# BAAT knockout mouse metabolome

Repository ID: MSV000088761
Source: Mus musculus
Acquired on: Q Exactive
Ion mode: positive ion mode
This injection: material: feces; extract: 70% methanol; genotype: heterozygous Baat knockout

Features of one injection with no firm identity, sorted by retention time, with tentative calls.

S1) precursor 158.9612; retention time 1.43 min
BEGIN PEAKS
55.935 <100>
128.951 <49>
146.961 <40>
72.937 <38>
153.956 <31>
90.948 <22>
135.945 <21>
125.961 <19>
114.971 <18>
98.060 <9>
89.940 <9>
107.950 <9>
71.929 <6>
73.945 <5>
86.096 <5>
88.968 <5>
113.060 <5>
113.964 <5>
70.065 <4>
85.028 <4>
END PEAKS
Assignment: Likely inorganic or metal-containing ion.

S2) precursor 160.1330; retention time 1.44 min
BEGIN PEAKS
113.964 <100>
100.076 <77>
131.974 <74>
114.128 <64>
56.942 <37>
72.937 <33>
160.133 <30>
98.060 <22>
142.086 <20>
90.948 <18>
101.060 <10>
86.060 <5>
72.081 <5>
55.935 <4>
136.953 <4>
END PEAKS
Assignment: The ion is C8H18NO2+. Much of the strong signal is not assigned to this ion.

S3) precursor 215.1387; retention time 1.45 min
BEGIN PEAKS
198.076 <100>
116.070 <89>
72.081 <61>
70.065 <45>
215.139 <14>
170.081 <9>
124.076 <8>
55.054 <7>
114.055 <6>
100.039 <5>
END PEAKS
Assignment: Likely formula C10H18N2O3 ([M+H]+, ion C10H19N2O3+). Likely class: Carboxylic acids and derivatives.
Peak formulas, by exact mass: 55.054 C4H7+; 70.065 C4H8N+; 72.081 C4H10N+; 100.039 C4H6NO2+; 114.055 C5H8NO2+; 116.070 C5H10NO2+ (C5H9NO lost); 124.076 C7H10NO+ (C3H9NO2 lost); 170.081 C8H12NO3+ (C2H7N lost); 215.139 C10H19N2O3+ (precursor)
Candidates for C10H18N2O3 [M+H]+, with the chance of each: Valylproline, CC(C)C(N)C(=O)N1CCCC1C(=O)O 26%; not listed 74%

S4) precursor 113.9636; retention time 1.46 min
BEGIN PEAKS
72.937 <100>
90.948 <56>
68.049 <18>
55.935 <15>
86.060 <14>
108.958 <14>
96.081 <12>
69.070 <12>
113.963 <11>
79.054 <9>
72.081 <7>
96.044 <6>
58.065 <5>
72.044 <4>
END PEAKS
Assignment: Probably not a sample metabolite as such: iron adduct ion, FeC2H4NO+.

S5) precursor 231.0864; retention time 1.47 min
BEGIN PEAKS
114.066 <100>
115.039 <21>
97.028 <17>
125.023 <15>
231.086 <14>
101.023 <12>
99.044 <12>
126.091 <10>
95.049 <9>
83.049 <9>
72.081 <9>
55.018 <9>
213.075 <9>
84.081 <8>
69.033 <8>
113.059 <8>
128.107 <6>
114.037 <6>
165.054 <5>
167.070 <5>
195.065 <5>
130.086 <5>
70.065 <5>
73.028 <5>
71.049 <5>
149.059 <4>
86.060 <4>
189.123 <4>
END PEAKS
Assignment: Best ion formula, uncertain: C10H15O6+. The call may need more than this one scan.

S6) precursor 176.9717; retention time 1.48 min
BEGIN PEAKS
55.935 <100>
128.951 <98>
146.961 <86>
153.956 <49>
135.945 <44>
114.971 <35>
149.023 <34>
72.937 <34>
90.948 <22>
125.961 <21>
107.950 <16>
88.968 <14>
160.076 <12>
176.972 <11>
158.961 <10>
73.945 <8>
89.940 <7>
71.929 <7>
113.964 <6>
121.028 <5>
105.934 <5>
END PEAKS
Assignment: Likely inorganic or metal-containing ion.

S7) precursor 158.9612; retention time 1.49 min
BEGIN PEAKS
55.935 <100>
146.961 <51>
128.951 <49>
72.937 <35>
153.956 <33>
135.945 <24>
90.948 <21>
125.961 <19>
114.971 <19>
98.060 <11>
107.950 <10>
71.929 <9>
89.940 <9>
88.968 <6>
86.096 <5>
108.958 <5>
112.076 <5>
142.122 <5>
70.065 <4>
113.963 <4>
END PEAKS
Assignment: Likely inorganic or metal-containing ion.

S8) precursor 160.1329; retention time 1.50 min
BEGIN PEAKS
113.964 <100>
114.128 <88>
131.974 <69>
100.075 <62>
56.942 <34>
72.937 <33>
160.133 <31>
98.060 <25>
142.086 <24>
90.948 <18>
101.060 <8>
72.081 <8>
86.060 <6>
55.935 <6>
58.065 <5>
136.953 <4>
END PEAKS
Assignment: The ion is C8H18NO2+. Much of the strong signal is not assigned to this ion.
